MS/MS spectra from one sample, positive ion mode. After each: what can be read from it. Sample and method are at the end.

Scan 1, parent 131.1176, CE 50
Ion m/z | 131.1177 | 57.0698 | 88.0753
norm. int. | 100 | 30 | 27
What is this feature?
C6H15N2O+; most likely C6H14N2O as [M+H]+. No structure assigned. Estimated probability 0.85. The spectrum may be mixed. Retention time: 16.4 min.

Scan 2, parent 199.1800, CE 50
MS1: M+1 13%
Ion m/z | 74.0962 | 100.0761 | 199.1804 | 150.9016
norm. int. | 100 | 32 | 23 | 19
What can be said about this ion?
C11H23N2O+; most likely C11H22N2O as [M+H]+. No structure assigned. Likely class: Organic carbonic acids and derivatives. Estimated probability 0.89. Retention time: 16.4 min.
Possible structures for C11H22N2O [M+H]+ (probability): 3-cyclohexyl-1,1-diethylurea, CCN(CC)C(=O)NC1CCCCC1: 29%; none of these: 71%

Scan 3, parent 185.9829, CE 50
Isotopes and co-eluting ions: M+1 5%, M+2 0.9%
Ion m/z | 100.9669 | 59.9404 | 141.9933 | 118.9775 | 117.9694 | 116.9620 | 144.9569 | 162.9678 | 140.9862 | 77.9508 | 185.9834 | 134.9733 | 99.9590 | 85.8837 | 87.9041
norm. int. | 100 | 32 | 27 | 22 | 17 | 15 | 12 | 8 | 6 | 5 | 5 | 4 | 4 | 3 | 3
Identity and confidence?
Likely inorganic or metal-containing ion. Estimated probability 0.80. Retention time: 16.5 min.

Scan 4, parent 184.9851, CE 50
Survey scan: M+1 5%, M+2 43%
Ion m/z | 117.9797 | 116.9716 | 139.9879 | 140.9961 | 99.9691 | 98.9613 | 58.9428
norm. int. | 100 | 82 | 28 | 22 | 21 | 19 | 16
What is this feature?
Likely inorganic or metal-containing ion. Estimated probability 0.80. Retention time: 16.5 min.

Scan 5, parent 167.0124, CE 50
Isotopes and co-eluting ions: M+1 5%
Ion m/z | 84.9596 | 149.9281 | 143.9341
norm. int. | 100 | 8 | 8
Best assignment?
Likely calcium adduct ion: CaC5H7N2O2+. This scan alone may not settle the call. Estimated probability 0.74. Retention time: 16.5 min.

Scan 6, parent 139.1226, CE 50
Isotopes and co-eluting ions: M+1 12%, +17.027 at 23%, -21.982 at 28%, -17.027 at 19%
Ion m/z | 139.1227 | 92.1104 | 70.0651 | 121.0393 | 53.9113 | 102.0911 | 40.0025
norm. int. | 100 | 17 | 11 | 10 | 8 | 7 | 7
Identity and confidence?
Ion formula probably C8H15N2+. Retention time: 16.5 min.

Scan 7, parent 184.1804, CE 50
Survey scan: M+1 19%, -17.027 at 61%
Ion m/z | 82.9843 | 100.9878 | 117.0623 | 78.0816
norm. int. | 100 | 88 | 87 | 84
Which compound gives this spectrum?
Ion formula C10H22N3+; adduct and structure open. This scan alone may not settle the call. Some main peaks are unassigned, so the spectrum may be mixed. Retention time: 16.5 min.

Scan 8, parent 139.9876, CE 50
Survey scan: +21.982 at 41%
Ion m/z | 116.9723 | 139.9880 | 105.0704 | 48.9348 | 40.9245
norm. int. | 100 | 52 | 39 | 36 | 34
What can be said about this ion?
Likely inorganic or metal-containing ion. Estimated probability 0.65. Retention time: 16.5 min.

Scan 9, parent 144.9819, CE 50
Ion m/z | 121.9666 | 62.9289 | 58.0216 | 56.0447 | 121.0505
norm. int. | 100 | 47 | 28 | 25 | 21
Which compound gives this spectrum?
Likely inorganic or metal-containing ion. This scan alone may not settle the call. Estimated probability 0.78. The spectrum may be mixed. Retention time: 16.5 min.

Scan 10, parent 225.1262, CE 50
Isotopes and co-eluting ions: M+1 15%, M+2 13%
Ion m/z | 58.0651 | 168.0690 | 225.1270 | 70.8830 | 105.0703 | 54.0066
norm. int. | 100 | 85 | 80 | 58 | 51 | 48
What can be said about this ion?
Ion formula C8H21N2O3S+; adduct and structure open. Likely class: Organic sulfonic acids and derivatives. This scan alone may not settle the call. Estimated probability 0.98. Retention time: 16.5 min.
Possible structures for C8H21N2O3S [M]+ (probability): 3-aminopropyl-dimethyl-(3-sulfopropyl)azanium, C[N+](C)(CCCN)CCCS(=O)(=O)O: 30%; none of these: 70%

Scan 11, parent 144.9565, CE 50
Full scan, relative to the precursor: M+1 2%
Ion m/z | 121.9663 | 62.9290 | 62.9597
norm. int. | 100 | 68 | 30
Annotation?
Likely inorganic or metal-containing ion. Estimated probability 0.80. Retention time: 16.5 min.

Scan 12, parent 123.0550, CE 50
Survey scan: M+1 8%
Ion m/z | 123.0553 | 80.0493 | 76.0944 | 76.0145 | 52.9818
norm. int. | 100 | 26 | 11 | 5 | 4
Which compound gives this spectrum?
Losses from the precursor: HNCO to 80.0493. C6H7N2O+; most likely C6H6N2O as [M+H]+. No structure assigned. Estimated probability 0.73. Retention time: 16.5 min.
Possible structures for C6H6N2O [M+H]+ (probability): Nicotinamide, NC(=O)c1cccnc1: 32%; Isonicotinamide, NC(=O)c1ccncc1: 11%; 4H-pyrrolo[1,2-e][1,2,5]oxadiazine, C1=NOc2cccn2C1: 6%; none of these: 51%

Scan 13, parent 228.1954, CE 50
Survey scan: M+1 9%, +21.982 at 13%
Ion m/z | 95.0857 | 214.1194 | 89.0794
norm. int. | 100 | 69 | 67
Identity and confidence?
Ion formula C13H26NO2+; adduct and structure open. Retention time: 16.5 min.

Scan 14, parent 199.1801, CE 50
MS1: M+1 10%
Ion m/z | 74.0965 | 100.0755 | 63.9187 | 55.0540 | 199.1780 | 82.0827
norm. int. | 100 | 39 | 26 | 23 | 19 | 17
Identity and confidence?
C11H23N2O+; most likely C11H22N2O as [M+H]+. No structure assigned. Likely class: Organic carbonic acids and derivatives. Estimated probability 0.88. Retention time: 16.5 min.
Possible structures for C11H22N2O [M+H]+ (probability): 3-cyclohexyl-1,1-diethylurea, CCN(CC)C(=O)NC1CCCCC1: 34%; none of these: 66%

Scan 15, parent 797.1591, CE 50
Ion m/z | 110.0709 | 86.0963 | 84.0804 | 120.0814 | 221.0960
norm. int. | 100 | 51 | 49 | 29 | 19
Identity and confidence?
No confident match or formula. The spectrum may be mixed. Retention time: 16.5 min.

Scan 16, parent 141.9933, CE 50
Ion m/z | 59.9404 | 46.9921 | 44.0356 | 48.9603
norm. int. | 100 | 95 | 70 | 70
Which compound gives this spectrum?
Likely inorganic or metal-containing ion. This scan alone may not settle the call. Estimated probability 0.78. The spectrum may be mixed. Retention time: 16.5 min.

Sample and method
Mass spectrometer: Thermo Orbitrap Exploris 240
Sample: run type: blank
Project: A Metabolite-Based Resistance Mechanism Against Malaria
